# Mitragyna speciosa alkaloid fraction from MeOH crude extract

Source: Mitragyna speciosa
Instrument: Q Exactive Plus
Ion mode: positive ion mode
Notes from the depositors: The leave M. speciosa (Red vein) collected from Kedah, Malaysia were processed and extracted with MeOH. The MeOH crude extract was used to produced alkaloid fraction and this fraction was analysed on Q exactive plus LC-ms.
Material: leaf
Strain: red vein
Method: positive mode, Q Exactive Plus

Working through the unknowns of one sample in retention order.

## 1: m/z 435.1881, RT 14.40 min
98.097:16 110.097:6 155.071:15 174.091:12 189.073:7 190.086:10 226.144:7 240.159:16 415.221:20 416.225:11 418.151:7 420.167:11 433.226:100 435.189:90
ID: Ion formula C23H28N2NaO5+; adduct and structure open. This ion alone may not settle the call.

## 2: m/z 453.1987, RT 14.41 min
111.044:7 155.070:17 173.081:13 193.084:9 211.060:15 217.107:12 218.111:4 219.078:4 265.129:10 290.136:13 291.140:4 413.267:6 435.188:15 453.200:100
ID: Ion C23H30N2NaO6+, likely [M+Na]+ of C23H30N2O6; structure open. This ion alone may not settle the call.
Assigned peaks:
111.044 = C6H7O2+
155.070 = C8H11O3+
173.081 = C8H13O4+
193.084 = C9H14NaO3+
211.060 = C10H11O5+
217.107 = C10H17O5+
290.136 = C14H21NNaO4+ (loss of C9H9NO2)
435.188 = C23H28N2NaO5+ (loss of H2O)
453.200 = C23H30N2NaO6+ (precursor)

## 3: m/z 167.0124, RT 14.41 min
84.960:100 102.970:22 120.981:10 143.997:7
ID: Likely inorganic or metal-containing ion.

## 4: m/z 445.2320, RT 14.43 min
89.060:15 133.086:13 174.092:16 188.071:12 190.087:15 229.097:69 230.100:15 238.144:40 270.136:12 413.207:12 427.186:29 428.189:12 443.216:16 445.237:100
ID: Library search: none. No formula scored well. Mass differences fit CH4O to 413.207. By mass alone: 89.060 C4H9O2+.

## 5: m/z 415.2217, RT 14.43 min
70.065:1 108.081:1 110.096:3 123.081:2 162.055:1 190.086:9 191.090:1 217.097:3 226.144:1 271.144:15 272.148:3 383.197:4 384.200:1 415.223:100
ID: [M+H]+ of C23H30N2O5; a weak lead is CCC1CN2CCC3(C(=O)Nc4cccc(OC)c43)C2CC1C(=COC)C(=O)OC or something close to it.
Assigned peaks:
70.065 = C4H8N+
108.081 = C7H10N+
110.096 = C7H12N+
123.081 = C8H11O+
162.055 = C9H8NO2+
190.086 = C11H12NO2+
217.097 = C12H13N2O2+ (loss of C11H18O3)
226.144 = C12H20NO3+ (loss of C11H11NO2)
271.144 = C16H19N2O2+ (loss of C7H12O3)
383.197 = C22H27N2O4+ (loss of CH4O)
415.223 = C23H31N2O5+ (precursor)

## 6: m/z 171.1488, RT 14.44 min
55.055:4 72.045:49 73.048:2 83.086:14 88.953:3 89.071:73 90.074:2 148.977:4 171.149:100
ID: Ion C9H19N2O+, likely [M+H]+ of C9H18N2O; structure open.
Assigned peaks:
55.055 = C4H7+ (loss of C5H12N2O)
72.045 = C3H6NO+ (loss of C6H13N)
83.086 = C6H11+ (loss of C3H8N2O)
89.071 = C3H9N2O+ (loss of C6H10)
171.149 = C9H19N2O+ (precursor)
Structure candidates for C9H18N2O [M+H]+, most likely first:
3-Cyclohexyl-1,1-dimethylurea, CN(C)C(=O)NC1CCCCC1 (14%)
other (86%)

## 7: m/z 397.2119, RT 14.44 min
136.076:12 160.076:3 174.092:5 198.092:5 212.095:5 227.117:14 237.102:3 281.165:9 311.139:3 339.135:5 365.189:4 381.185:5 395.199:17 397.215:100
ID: Ion C23H29N2O4+, likely [M+H]+ of C23H28N2O4; structure open.
Assigned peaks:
136.076 = C8H10NO+
160.076 = C10H10NO+
174.092 = C11H12NO+
198.092 = C13H12NO+ (loss of C10H17NO3)
212.095 = C13H12N2O+•
227.117 = C14H15N2O+ (loss of C9H14O3)
237.102 = C15H13N2O+ (loss of C8H16O3)
281.165 = C18H21N2O+ (loss of C5H8O3)
311.139 = C18H19N2O3+ (loss of C5H10O)
339.135 = C19H19N2O4+ (loss of C4H10)
397.215 = C23H29N2O4+ (precursor)

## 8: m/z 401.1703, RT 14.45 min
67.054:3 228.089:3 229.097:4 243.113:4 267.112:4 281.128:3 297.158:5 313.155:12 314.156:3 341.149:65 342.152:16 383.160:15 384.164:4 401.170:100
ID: Ion C21H25N2O6+, likely [M+H]+ of C21H24N2O6; structure open.
Assigned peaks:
67.054 = C5H7+
229.097 = C13H13N2O2+ (loss of C8H12O4)
243.113 = C14H15N2O2+ (loss of C7H10O4)
267.112 = C16H15N2O2+ (loss of C5H10O4)
281.128 = C17H17N2O2+ (loss of C4H8O4)
297.158 = C18H21N2O2+ (loss of C3H4O4)
313.155 = C18H21N2O3+ (loss of C3H4O3)
341.149 = C19H21N2O4+ (loss of C2H4O2)
383.160 = C21H23N2O5+ (loss of H2O)
401.170 = C21H25N2O6+ (precursor)
